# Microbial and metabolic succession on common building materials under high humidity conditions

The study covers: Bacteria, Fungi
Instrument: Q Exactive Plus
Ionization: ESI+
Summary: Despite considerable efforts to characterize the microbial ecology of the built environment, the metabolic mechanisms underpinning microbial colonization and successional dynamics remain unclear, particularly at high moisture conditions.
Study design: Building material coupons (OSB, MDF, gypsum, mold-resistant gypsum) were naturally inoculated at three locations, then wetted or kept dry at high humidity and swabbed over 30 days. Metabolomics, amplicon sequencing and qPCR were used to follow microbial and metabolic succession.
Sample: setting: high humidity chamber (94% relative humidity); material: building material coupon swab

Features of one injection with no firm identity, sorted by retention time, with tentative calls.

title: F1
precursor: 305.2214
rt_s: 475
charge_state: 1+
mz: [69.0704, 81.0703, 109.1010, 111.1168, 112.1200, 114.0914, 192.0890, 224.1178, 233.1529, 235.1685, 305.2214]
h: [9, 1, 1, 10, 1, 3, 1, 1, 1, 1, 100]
annotation: ["C5H9+", "C6H9+", "C8H13+ (loss of C10H16N2O2)", "C8H15+ (loss of C10H14N2O2)", null, "C6H12NO+ (loss of C12H17NO)", null, null, "C15H21O2+ (loss of C3H8N2)", "C15H23O2+ (loss of C3H6N2)", "precursor"]
Assignment: Tentative composition C18H29N2O2+. Confidence 0.53.

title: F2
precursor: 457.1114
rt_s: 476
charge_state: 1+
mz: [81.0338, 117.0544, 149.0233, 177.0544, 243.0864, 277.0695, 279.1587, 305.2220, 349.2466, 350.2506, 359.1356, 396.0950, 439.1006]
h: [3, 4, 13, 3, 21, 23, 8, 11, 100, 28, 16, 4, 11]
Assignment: Tentative composition C17H22N4O9P+. Much of the strong signal is not assigned to this ion.

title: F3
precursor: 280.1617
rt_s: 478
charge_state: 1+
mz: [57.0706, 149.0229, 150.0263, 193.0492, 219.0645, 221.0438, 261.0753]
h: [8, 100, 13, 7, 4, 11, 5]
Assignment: C16H23O4+; most likely C16H22O4 as [M+H]+. No structure assigned. Class: Benzene and substituted derivatives. What was isolated is the M+1 isotope of that ion. Confidence 0.81.

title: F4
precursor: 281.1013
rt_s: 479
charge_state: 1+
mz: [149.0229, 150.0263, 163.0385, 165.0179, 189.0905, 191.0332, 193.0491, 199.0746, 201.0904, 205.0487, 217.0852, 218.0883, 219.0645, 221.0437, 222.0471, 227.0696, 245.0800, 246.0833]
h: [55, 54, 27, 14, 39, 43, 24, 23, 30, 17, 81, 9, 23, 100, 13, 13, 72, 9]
annotation: ["C8H5O3+ (loss of C6H12O3)", null, "C9H7O3+ (loss of C5H10O3)", "C8H5O4+ (loss of C6H12O2)", "C12H13O2+ (loss of C2H4O4)", "C10H7O4+ (loss of C4H10O2)", "C10H9O4+ (loss of C4H8O2)", "C13H11O2+ (loss of CH6O4)", "C13H13O2+ (loss of CH4O4)", "C11H9O4+ (loss of C3H8O2)", "C13H13O3+ (loss of CH2O2 + H2O)", null, "C12H11O4+ (loss of C2H6O2)", "C11H9O5+ (loss of C3H8O)", null, "C14H11O3+ (loss of 3 H2O)", "C14H13O4+ (loss of 2 H2O)", null]
Assignment: Tentatively CC(O)CC(O)Cc1cc2cc(O)cc(O)c2c(=O)o1 (C14H16O6, [M+H]+). Class: Isocoumarins and derivatives. Confidence 0.57.
Candidates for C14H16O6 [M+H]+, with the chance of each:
CC(O)CC(O)Cc1cc2cc(O)cc(O)c2c(=O)o1 (0.57)
other (0.43)

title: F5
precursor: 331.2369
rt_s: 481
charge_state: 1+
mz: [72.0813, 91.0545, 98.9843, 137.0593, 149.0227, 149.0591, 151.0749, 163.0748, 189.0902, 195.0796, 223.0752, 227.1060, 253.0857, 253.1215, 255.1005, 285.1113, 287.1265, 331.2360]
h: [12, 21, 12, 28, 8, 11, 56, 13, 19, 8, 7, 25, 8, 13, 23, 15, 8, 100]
annotation: ["C4H10N+", "C7H7+", null, "C8H9O2+ (loss of C12H22N2)", null, "C9H9O2+ (loss of C11H22N2)", "C9H11O2+ (loss of C11H20N2)", "C10H11O2+ (loss of C10H20N2)", "C12H13O2+ (loss of C8H18N2)", null, null, null, null, null, null, null, null, "precursor"]
Assignment: Tentative composition C20H31N2O2+. Confidence 0.86.

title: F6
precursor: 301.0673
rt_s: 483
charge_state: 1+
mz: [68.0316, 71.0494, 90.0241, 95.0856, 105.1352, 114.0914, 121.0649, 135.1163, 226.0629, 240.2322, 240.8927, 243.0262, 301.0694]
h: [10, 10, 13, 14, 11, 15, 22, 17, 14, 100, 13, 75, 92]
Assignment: Tentative composition C14H14NaO6+. A better scan would help confirm this.

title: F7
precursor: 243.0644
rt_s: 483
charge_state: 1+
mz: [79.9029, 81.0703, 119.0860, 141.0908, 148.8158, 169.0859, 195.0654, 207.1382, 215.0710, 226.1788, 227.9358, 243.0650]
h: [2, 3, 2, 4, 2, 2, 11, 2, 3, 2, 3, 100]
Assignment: Tentative composition C14H11O4+.

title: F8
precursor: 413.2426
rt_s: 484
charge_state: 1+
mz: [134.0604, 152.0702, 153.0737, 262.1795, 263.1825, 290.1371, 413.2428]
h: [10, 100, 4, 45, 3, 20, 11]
annotation: ["C8H8NO+", "C8H10NO2+", null, "C16H24NO2+ (loss of C8H9NO2)", null, "C16H20NO4+ (loss of C8H13N)", "precursor"]
Assignment: C24H33N2O4+; most likely C24H32N2O4 as [M+H]+. No structure assigned. Confidence 0.74.
